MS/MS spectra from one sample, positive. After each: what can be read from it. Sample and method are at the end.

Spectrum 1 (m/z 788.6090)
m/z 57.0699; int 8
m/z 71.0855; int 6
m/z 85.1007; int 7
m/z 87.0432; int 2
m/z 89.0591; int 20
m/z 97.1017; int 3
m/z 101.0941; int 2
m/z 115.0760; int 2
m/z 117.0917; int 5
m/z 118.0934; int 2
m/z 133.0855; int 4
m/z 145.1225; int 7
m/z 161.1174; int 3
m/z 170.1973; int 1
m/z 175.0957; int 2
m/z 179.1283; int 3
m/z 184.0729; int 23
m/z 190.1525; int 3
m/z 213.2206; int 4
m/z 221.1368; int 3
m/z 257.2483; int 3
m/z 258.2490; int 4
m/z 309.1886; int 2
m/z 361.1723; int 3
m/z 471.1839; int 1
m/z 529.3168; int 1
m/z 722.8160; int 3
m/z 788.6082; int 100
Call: Small ions: 161.1174 C8H17O3+, 145.1225 C8H17O2+, 133.0855 C6H13O3+, 97.1017 C7H13+, 89.0591 C4H9O2+, 87.0432 C4H7O2+, 85.1007 C6H13+, 71.0855 C5H11+, 57.0699 C4H9+. RT 7.3 min.

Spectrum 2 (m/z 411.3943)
m/z 57.0698; int 5; assignment C4H9+
m/z 71.0850; int 12; assignment C5H11+
m/z 85.0988; int 7
m/z 89.0588; int 11
m/z 95.0836; int 5
m/z 97.1011; int 9; assignment C7H13+
m/z 103.0568; int 5
m/z 119.0850; int 36; assignment C9H11+
m/z 120.0872; int 4
m/z 156.1728; int 7
m/z 165.1601; int 4
m/z 172.1696; int 6; assignment C10H22NO+
m/z 184.2058; int 56; assignment C12H26N+
m/z 186.2203; int 51; assignment C12H28N+
m/z 187.2248; int 9
m/z 191.1063; int 7
m/z 200.1998; int 100; assignment C12H26NO+
m/z 214.2497; int 5
m/z 221.1135; int 6
m/z 226.1793; int 11; assignment C13H24NO2+
m/z 262.1892; int 6
m/z 273.1094; int 6
m/z 355.0652; int 5
m/z 380.3144; int 5
m/z 393.3138; int 5
m/z 395.3985; int 74
m/z 396.4033; int 7
m/z 411.3976; int 8; assignment C25H51N2O2+ precursor
Call: Best ion formula, uncertain: C25H51N2O2+. Estimated probability 0.63. RT 7.3 min.
Candidates for C25H50N2O2 [M+H]+, with the chance of each: N-[(dodecanoylamino)methyl]dodecanamide, CCCCCCCCCCCC(=O)NCNC(=O)CCCCCCCCCCC, p=0.20; 2-pentyl-N-[(2-pentylheptanoylamino)methyl]heptanamide, CCCCCC(CCCCC)C(=O)NCNC(=O)C(CCCCC)CCCCC, p=0.06; 16-methyl-N-(3-morpholin-4-ylpropyl)heptadecanamide, CC(C)CCCCCCCCCCCCCCC(=O)NCCCN1CCOCC1, p=0.03; none of these, p=0.71

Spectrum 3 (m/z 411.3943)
m/z 53.0383; int 9; assignment C4H5+
m/z 55.0542; int 66; assignment C4H7+
m/z 57.0324; int 48; assignment C3H5O+
m/z 57.0702; int 56; assignment C4H9+
m/z 59.0317; int 34
m/z 69.0697; int 59; assignment C5H9+
m/z 71.0842; int 31
m/z 77.0385; int 14; assignment C6H5+
m/z 81.0676; int 6
m/z 83.0856; int 36; assignment C6H11+
m/z 95.0834; int 26
m/z 99.0637; int 14
m/z 107.0841; int 19
m/z 109.0993; int 17
m/z 114.0542; int 8; assignment C5H8NO2+
m/z 119.0848; int 100; assignment C9H11+
m/z 124.9968; int 10
m/z 127.0391; int 6
m/z 133.0634; int 10; assignment C9H9O+
m/z 133.0998; int 8; assignment C10H13+
m/z 145.0982; int 13
m/z 157.1007; int 7; assignment C12H13+
m/z 165.1644; int 9
m/z 170.9605; int 8
m/z 184.2054; int 19; assignment C12H26N+
m/z 186.2200; int 7; assignment C12H28N+
m/z 193.1211; int 13; assignment C12H17O2+
m/z 200.1981; int 9
Call: The ion is C25H51N2O2+. A better scan would help confirm this. Estimated probability 0.91. RT 7.3 min.

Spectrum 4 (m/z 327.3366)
m/z 55.0538; int 20; assignment C4H7+
m/z 57.0699; int 100; assignment C4H9+
m/z 58.0724; int 5
m/z 67.0524; int 13
m/z 71.0854; int 3
m/z 80.0473; int 11
m/z 80.0574; int 3
m/z 81.0675; int 4
m/z 104.9643; int 8
m/z 120.0561; int 20
m/z 128.0600; int 6
m/z 131.0591; int 11
m/z 142.0775; int 14
m/z 143.0864; int 9
m/z 162.0990; int 12
m/z 190.0717; int 7
m/z 194.1022; int 6
m/z 209.0963; int 4
m/z 214.9560; int 4
m/z 225.1678; int 7
m/z 243.0817; int 6
Call: Likely formula C20H42N2O ([M+H]+, ion C20H43N2O+). Class: Organic carbonic acids and derivatives. A better scan would help confirm this. Estimated probability 0.91. RT 7.3 min.
Candidates for C20H42N2O [M+H]+, with the chance of each: 1-dodecyl-3-heptylurea, CCCCCCCCCCCCNC(=O)NCCCCCCC, p=0.45; none of these, p=0.55

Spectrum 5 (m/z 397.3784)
m/z 53.0369; int 4
m/z 55.0542; int 75; assignment C4H7+
m/z 57.0702; int 100; assignment C4H9+
m/z 65.0372; int 4
m/z 67.0534; int 22; assignment C5H7+
m/z 69.0701; int 18; assignment C5H9+
m/z 71.0835; int 10
m/z 77.0370; int 14
m/z 79.0555; int 2
m/z 80.0572; int 17
m/z 81.0700; int 64; assignment C6H9+
m/z 82.0721; int 12
m/z 85.0647; int 7; assignment C5H9O+
m/z 85.0997; int 4
m/z 87.9606; int 16
m/z 91.0539; int 22; assignment C7H7+
m/z 95.0866; int 15
m/z 103.0520; int 5
m/z 104.0621; int 9
m/z 119.0857; int 24; assignment C9H11+
m/z 121.0647; int 8; assignment C8H9O+
m/z 126.9849; int 15
m/z 133.0124; int 7
m/z 137.0938; int 2
m/z 145.0630; int 12
m/z 158.1535; int 11; assignment C9H20NO+
m/z 186.1154; int 14
m/z 297.1846; int 10
Call: Likely formula C24H48N2O2 ([M+H]+, ion C24H49N2O2+). A better scan would help confirm this. Estimated probability 0.79. RT 7.3 min.

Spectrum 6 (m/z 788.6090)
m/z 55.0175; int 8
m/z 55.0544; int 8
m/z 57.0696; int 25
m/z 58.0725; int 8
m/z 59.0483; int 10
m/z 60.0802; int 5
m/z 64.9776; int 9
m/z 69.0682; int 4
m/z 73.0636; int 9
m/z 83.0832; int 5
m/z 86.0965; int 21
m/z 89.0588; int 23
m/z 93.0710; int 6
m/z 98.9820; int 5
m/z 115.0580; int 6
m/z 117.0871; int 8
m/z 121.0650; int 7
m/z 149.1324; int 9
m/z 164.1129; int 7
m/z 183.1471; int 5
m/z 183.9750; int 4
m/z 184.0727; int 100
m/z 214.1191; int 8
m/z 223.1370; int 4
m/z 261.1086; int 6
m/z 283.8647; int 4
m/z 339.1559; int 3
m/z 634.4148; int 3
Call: Small ions: 149.1324 C11H17+, 121.0650 C8H9O+, 89.0588 C4H9O2+, 86.0965 C5H12N+, 60.0802 C3H10N+, 59.0483 C3H7O+, 57.0696 C4H9+, 55.0544 C4H7+, 55.0175 C3H3O+. RT 7.3 min.

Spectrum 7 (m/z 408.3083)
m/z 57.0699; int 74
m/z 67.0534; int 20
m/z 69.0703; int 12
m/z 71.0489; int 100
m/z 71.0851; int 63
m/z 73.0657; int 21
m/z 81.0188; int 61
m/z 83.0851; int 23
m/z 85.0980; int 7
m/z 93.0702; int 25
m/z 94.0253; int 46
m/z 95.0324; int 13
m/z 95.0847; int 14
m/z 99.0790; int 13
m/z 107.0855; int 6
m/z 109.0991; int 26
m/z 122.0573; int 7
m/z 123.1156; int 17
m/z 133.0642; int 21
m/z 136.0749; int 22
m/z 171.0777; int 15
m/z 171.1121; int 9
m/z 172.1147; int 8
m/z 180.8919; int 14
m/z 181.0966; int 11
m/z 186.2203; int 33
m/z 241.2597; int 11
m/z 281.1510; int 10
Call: Small ions: 123.1156 C9H15+, 107.0855 C8H11+, 95.0847 C7H11+, 93.0702 C7H9+, 83.0851 C6H11+, 71.0851 C5H11+, 69.0703 C5H9+, 67.0534 C5H7+, 57.0699 C4H9+. RT 7.3 min.

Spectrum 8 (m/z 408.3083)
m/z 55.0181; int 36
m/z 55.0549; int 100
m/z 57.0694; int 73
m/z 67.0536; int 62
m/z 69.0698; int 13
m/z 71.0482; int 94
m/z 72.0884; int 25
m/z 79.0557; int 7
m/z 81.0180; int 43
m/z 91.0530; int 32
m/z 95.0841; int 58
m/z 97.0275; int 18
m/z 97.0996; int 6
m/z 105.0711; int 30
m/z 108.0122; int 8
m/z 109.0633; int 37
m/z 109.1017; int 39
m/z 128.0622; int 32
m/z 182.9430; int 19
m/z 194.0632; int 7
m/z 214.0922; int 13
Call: Small ions: 69.0698 C5H9+, 67.0536 C5H7+, 57.0694 C4H9+, 55.0549 C4H7+, 55.0181 C3H3O+. RT 7.3 min.

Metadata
Source: Tunicata
Mass spectrometer: 6545 Q-TOF LC/MS
Preparation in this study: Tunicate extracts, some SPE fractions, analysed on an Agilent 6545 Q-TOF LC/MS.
Material: tunicate
Method: Agilent 6545 Q-TOF LC/MS
Project: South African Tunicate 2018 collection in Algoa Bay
